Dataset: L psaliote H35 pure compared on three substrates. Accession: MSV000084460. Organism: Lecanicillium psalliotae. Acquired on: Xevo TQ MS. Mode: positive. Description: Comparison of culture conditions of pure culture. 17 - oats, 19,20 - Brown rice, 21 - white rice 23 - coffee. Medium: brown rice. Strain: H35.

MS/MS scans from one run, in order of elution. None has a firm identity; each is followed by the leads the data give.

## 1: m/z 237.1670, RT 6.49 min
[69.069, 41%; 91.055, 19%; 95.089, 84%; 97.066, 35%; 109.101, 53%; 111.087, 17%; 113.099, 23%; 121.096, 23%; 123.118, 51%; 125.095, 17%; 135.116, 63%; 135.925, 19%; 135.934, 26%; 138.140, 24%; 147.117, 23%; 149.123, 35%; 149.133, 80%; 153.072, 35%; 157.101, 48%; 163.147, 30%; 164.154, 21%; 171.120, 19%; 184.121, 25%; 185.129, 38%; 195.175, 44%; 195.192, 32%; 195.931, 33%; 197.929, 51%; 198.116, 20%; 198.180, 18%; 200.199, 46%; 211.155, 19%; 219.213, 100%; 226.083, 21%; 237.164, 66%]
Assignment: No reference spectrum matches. Formula: undetermined. Small ions: 149.133 C11H17+, 147.117 C11H15+, 109.101 C8H13+.

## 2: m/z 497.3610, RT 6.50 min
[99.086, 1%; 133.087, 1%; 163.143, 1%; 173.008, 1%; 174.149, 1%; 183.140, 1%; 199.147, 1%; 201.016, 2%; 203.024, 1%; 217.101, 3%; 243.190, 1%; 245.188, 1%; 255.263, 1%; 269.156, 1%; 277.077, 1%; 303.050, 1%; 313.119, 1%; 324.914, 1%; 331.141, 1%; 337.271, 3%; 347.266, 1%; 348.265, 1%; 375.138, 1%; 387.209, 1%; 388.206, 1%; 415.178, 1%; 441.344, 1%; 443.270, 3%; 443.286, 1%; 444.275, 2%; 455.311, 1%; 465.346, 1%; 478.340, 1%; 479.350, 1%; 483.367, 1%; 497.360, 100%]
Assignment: Ion formula probably C30H50NaO4+.

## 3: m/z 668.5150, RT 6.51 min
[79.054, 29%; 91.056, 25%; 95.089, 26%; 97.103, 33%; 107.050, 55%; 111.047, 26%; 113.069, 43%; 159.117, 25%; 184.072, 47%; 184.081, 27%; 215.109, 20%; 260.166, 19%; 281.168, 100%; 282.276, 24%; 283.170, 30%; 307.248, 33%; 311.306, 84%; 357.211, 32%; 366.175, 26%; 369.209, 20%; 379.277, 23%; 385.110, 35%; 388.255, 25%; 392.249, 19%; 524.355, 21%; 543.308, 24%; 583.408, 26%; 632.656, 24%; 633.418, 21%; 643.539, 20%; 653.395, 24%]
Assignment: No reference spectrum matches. Formula: undetermined. Small ions: 159.117 C12H15+, 107.050 C7H7O+, 79.054 C6H7+.

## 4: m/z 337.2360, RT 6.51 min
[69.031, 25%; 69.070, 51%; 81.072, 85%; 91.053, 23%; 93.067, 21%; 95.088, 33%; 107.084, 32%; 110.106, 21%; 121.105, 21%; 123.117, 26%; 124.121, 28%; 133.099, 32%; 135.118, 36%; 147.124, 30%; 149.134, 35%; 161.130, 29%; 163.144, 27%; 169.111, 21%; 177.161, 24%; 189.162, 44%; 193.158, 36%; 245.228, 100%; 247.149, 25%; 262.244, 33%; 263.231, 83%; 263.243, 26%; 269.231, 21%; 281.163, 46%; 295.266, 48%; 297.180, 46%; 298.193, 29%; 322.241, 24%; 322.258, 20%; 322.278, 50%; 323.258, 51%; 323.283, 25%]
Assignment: Ion formula probably C18H34NaO4+.

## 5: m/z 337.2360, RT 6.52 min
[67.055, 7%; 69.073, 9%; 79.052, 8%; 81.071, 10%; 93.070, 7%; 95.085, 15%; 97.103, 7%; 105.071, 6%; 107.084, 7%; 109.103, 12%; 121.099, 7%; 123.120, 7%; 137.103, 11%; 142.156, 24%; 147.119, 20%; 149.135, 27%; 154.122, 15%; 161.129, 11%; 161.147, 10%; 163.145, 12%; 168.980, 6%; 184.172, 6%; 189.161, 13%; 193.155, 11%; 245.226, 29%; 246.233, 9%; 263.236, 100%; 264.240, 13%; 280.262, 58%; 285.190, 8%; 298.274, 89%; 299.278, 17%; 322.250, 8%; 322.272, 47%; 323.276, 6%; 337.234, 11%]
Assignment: Ion formula probably C18H34NaO4+.

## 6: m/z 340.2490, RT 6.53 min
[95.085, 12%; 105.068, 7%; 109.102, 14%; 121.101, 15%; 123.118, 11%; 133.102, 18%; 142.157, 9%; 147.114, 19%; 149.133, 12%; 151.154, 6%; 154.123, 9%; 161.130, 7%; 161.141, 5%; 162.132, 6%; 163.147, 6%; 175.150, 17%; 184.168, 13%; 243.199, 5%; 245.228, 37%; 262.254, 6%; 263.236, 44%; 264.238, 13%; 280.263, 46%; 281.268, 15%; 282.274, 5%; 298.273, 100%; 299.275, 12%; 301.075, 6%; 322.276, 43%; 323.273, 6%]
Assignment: Ion formula probably C19H34NO4+. This scan alone may not settle the call.

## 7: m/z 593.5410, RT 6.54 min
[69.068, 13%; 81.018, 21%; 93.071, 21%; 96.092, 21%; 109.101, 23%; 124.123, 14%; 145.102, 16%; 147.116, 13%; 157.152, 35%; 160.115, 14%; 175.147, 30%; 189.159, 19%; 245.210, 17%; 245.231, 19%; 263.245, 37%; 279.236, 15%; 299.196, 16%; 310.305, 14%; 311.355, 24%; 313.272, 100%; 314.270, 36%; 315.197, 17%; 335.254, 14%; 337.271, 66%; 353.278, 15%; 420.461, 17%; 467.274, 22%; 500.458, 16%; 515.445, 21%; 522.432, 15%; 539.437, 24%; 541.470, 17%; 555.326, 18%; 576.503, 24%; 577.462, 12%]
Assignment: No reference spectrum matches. Formula: undetermined. Small ions: 145.102 C11H13+, 109.101 C8H13+, 93.071 C7H9+.

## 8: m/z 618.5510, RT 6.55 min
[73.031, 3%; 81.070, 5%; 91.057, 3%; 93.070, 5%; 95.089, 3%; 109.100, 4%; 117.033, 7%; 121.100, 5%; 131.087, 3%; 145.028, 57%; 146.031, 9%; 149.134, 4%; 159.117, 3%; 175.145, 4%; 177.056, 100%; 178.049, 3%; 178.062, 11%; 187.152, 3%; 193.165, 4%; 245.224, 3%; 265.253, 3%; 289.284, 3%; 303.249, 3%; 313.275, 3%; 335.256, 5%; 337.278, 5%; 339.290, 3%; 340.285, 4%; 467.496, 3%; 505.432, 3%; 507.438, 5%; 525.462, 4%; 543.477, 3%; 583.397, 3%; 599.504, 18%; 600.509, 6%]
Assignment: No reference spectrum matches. Formula: undetermined. Small ions: 93.070 C7H9+, 81.070 C6H9+.

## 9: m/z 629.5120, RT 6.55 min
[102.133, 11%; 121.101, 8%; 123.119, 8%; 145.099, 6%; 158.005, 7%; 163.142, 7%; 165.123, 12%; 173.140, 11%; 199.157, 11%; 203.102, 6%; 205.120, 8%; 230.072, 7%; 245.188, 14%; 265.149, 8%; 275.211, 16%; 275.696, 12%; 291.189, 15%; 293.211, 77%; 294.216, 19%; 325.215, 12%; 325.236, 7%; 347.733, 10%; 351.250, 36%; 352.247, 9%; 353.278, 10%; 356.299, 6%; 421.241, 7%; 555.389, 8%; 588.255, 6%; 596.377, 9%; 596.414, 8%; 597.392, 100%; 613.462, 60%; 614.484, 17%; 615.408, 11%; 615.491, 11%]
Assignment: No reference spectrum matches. Formula: undetermined. Small ions: 173.140 C7H17N4O+, 165.123 C6H17N2O3+, 121.101 C9H13+.

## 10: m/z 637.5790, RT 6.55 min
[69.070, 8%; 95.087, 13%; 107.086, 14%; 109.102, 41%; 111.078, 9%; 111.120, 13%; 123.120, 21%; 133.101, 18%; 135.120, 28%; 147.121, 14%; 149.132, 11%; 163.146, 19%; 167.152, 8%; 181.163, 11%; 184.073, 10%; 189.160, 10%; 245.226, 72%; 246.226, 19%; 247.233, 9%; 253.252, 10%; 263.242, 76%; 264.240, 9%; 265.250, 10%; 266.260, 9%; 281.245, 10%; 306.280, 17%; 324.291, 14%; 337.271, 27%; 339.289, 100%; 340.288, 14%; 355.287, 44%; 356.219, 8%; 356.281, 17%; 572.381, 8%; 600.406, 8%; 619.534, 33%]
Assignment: Ion formula probably C40H77O5+. This scan alone may not settle the call.

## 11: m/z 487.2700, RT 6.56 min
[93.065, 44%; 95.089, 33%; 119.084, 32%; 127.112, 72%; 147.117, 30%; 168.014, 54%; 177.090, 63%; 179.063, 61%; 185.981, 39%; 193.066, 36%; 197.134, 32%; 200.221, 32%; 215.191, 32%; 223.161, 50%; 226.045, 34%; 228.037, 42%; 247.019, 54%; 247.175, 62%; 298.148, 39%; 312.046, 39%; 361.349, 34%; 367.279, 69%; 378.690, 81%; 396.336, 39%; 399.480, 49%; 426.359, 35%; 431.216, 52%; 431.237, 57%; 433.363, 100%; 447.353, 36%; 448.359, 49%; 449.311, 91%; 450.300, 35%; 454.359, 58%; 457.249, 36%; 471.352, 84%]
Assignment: Ion formula probably C28H39O7+.

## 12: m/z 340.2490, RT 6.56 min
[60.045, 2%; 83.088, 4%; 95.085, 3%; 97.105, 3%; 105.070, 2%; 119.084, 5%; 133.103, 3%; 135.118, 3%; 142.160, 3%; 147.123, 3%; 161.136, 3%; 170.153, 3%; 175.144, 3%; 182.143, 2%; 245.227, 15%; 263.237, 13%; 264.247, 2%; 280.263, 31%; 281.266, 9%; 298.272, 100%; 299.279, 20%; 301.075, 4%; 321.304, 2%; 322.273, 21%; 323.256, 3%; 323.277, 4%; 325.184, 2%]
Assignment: Ion formula probably C19H34NO4+. This scan alone may not settle the call.

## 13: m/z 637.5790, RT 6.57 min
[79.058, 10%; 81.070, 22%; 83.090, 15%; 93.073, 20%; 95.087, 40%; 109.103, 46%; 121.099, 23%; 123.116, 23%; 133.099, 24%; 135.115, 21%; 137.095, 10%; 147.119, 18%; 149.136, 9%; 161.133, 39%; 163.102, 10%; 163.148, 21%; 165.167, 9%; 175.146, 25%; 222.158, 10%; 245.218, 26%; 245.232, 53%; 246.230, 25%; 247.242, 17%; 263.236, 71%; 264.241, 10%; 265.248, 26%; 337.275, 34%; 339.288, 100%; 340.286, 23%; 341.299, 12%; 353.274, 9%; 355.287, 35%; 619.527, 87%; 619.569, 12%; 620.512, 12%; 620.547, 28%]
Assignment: Ion formula probably C40H77O5+. This scan alone may not settle the call.

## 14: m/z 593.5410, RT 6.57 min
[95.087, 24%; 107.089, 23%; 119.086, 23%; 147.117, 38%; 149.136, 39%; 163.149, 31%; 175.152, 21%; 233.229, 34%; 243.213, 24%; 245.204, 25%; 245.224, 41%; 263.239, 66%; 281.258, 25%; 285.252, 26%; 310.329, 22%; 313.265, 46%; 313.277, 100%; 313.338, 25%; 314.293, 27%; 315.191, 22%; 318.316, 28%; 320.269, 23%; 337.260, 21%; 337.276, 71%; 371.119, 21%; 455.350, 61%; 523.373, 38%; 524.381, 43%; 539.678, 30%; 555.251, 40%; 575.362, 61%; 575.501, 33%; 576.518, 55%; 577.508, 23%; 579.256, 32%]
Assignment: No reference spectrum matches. Formula: undetermined. Small ions: 163.149 C12H19+, 147.117 C11H15+, 119.086 C9H11+.

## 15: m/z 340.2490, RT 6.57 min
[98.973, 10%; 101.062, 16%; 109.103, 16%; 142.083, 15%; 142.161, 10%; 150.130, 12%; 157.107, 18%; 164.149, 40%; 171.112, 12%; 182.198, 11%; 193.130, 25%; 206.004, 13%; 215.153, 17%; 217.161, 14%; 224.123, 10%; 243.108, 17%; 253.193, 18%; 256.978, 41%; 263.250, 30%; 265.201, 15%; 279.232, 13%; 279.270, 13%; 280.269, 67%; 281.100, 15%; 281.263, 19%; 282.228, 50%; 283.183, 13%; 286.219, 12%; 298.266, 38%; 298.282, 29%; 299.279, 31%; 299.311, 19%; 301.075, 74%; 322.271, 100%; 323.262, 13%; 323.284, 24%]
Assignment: Ion formula probably C19H34NO4+.

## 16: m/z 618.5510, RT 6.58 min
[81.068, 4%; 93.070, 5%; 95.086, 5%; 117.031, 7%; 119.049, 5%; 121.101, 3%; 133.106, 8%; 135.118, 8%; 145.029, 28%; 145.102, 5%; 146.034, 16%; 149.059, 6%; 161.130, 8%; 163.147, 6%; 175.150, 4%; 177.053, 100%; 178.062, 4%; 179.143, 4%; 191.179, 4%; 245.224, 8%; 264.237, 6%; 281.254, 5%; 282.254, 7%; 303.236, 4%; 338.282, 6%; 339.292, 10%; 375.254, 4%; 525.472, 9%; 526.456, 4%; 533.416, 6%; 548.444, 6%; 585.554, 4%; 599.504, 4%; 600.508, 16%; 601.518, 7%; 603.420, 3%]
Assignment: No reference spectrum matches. Formula: undetermined. Small ions: 135.118 C10H15+, 95.086 C7H11+.
